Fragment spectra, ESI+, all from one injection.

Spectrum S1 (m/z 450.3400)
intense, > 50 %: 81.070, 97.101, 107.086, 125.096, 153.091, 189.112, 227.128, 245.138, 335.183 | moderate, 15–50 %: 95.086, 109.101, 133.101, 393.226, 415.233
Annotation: By mass alone: 133.101 C10H13+, 109.101 C8H13+, 107.086 C8H11+, 97.101 C7H13+, 95.086 C7H11+, 81.070 C6H9+. Formula: undetermined. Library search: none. Elutes at 2.8 min.

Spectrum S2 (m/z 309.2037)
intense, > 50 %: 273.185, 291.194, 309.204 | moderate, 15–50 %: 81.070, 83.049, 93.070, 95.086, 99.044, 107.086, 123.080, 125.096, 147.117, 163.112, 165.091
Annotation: Best ion formula, uncertain: C18H29O4+. Elutes at 2.9 min.
Annotated peaks: 81.070 = C6H9+; 83.049 = C5H7O+; 93.070 = C7H9+; 95.086 = C7H11+; 99.044 = C5H7O2+; 107.086 = C8H11+; 123.080 = C8H11O+; 125.096 = C8H13O+; 147.117 = C11H15+; 163.112 = C11H15O+; 165.091 = C10H13O2+; 273.185 = C18H25O2+ (loss of 2 H2O); 291.194 = C18H27O3+ (loss of H2O); 309.204 = C18H29O4+ precursor

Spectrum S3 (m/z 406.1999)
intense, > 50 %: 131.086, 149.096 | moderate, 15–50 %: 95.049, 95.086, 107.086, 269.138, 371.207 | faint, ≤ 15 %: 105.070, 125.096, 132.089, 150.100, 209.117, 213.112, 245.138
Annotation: By mass alone: 131.086 C10H11+, 107.086 C8H11+, 105.070 C8H9+, 95.086 C7H11+. Ranked ion formulas (unconfirmed): C17H32N3O6S+ (score 0.08, explains 100%). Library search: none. Elutes at 2.9 min.

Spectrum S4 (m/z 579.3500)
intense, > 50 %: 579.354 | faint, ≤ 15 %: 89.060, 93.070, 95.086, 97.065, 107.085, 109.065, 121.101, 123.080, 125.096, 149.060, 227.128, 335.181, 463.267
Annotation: Best ion formula, uncertain: C32H51O9+. Elutes at 2.9 min.
Annotated peaks: 93.070 = C7H9+; 95.086 = C7H11+; 97.065 = C6H9O+; 107.085 = C8H11+; 109.065 = C7H9O+; 121.101 = C9H13+; 123.080 = C8H11O+; 125.096 = C8H13O+; 149.060 = C9H9O2+; 227.128 = C12H19O4+; 463.267 = C26H39O7+; 579.354 = C32H51O9+ precursor

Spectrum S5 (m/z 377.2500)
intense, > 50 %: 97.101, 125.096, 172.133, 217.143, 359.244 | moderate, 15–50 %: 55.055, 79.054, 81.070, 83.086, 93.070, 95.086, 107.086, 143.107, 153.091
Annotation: Best ion formula, uncertain: C19H37O7+. Elutes at 2.9 min.
Annotated peaks: 55.055 = C4H7+; 79.054 = C6H7+; 81.070 = C6H9+; 83.086 = C6H11+; 93.070 = C7H9+; 95.086 = C7H11+; 97.101 = C7H13+; 107.086 = C8H11+; 125.096 = C8H13O+; 143.107 = C8H15O2+; 153.091 = C9H13O2+; 217.143 = C11H21O4+; 359.244 = C19H35O6+ (loss of H2O)

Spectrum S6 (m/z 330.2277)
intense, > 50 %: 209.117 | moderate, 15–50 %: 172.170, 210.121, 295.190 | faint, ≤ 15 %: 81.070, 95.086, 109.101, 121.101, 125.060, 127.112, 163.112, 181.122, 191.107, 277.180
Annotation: Ion C17H32NO5+, likely [M+NH4]+ of C17H28O5; structure open. Much of the strong signal is not assigned to this ion. Elutes at 2.9 min.

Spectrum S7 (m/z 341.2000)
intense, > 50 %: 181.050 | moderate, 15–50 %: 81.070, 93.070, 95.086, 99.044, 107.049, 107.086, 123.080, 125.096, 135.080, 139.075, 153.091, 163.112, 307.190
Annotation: By mass alone: 107.086 C8H11+, 95.086 C7H11+, 93.070 C7H9+, 81.070 C6H9+. Formula: undetermined. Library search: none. Elutes at 2.9 min.

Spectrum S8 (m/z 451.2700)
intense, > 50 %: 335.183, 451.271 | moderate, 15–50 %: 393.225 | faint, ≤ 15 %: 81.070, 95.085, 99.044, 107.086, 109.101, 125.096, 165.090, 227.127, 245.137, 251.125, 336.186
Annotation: Best ion formula, uncertain: C25H39O7+. A better scan would help confirm this. Elutes at 2.9 min.
Annotated peaks: 81.070 = C6H9+; 95.085 = C7H11+; 99.044 = C5H7O2+; 107.086 = C8H11+; 109.101 = C8H13+; 125.096 = C8H13O+; 165.090 = C10H13O2+; 227.127 = C12H19O4+; 245.137 = C12H21O5+; 335.183 = C19H27O5+; 393.225 = C22H33O6+ (loss of C3H6O); 451.271 = C25H39O7+ precursor

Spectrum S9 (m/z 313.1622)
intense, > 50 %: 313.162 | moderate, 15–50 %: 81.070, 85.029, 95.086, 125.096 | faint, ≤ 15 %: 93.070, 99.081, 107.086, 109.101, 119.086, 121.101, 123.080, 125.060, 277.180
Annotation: Best ion formula, uncertain: C16H25O6+. This ion alone may not settle the call. Elutes at 2.9 min.
Annotated peaks: 81.070 = C6H9+; 85.029 = C4H5O2+; 93.070 = C7H9+; 95.086 = C7H11+; 99.081 = C6H11O+; 107.086 = C8H11+; 109.101 = C8H13+; 119.086 = C9H11+; 121.101 = C9H13+; 123.080 = C8H11O+; 125.060 = C7H9O2+; 125.096 = C8H13O+; 313.162 = C16H25O6+ precursor

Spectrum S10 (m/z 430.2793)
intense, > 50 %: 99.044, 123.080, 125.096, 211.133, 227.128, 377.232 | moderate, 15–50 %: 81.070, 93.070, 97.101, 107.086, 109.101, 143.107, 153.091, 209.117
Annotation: Ion C22H40NO7+, likely [M+NH4]+ of C22H36O7; structure open. A better scan would help confirm this. Elutes at 2.9 min.
Annotated peaks: 81.070 = C6H9+; 93.070 = C7H9+; 97.101 = C7H13+; 99.044 = C5H7O2+; 107.086 = C8H11+; 109.101 = C8H13+; 123.080 = C8H11O+; 125.096 = C8H13O+; 143.107 = C8H15O2+; 153.091 = C9H13O2+; 209.117 = C12H17O3+; 211.133 = C12H19O3+; 227.128 = C12H19O4+; 377.232 = C22H33O5+ (loss of 2 H2O + NH3)

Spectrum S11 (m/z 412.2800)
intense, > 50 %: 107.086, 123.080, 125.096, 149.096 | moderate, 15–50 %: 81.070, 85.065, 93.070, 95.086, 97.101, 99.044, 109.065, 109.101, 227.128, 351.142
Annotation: Best ion formula, uncertain: C24H39NNaO3+. This ion alone may not settle the call. Elutes at 2.9 min.
Annotated peaks: 81.070 = C6H9+; 85.065 = C5H9O+; 93.070 = C7H9+; 95.086 = C7H11+; 97.101 = C7H13+; 99.044 = C5H7O2+; 107.086 = C8H11+; 109.065 = C7H9O+; 109.101 = C8H13+; 123.080 = C8H11O+; 125.096 = C8H13O+; 149.096 = C10H13O+

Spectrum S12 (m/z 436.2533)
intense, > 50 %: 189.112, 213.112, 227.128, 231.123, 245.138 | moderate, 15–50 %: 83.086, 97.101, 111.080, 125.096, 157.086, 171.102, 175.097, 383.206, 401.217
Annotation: Best ion formula, uncertain: C20H38NO9+. Elutes at 2.9 min.
Annotated peaks: 83.086 = C6H11+; 97.101 = C7H13+; 111.080 = C7H11O+; 125.096 = C8H13O+; 157.086 = C8H13O3+; 171.102 = C9H15O3+; 175.097 = C8H15O4+; 189.112 = C9H17O4+; 213.112 = C11H17O4+; 227.128 = C12H19O4+; 231.123 = C11H19O5+; 245.138 = C12H21O5+; 383.206 = C20H31O7+ (loss of 2 H2O + NH3); 401.217 = C20H33O8+ (loss of H2O + NH3)

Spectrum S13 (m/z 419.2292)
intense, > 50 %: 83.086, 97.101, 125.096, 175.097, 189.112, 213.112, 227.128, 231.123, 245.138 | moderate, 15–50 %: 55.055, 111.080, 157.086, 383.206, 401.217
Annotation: Best ion formula, uncertain: C20H35O9+. Elutes at 2.9 min.
Annotated peaks: 55.055 = C4H7+; 83.086 = C6H11+; 97.101 = C7H13+; 111.080 = C7H11O+; 125.096 = C8H13O+; 157.086 = C8H13O3+; 175.097 = C8H15O4+; 189.112 = C9H17O4+; 213.112 = C11H17O4+; 227.128 = C12H19O4+; 231.123 = C11H19O5+; 245.138 = C12H21O5+; 383.206 = C20H31O7+ (loss of 2 H2O); 401.217 = C20H33O8+ (loss of H2O)

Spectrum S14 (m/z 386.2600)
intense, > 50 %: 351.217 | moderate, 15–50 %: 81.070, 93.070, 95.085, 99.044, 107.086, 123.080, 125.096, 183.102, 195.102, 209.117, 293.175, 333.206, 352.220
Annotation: By mass alone: 107.086 C8H11+, 95.085 C7H11+, 93.070 C7H9+, 81.070 C6H9+. Formula: undetermined. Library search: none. Elutes at 2.9 min.

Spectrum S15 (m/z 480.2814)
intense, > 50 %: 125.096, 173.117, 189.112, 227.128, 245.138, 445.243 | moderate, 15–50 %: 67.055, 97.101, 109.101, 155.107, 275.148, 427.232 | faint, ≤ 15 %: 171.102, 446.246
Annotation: Best ion formula, uncertain: C22H42NO10+. Elutes at 2.9 min.
Annotated peaks: 67.055 = C5H7+; 97.101 = C7H13+; 109.101 = C8H13+; 125.096 = C8H13O+; 155.107 = C9H15O2+; 171.102 = C9H15O3+; 173.117 = C9H17O3+; 189.112 = C9H17O4+; 227.128 = C12H19O4+; 245.138 = C12H21O5+; 275.148 = C13H23O6+; 427.232 = C22H35O8+ (loss of 2 H2O + NH3); 445.243 = C22H37O9+ (loss of H2O + NH3)

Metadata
Sample origin: Homo sapiens
MS platform: Q Exactive
Sample metadata: material: oral cavity swab; method: C18 reverse phase, positive ESI, Q Exactive; extract: ethanol-water (9:1); time: day 3
MassIVE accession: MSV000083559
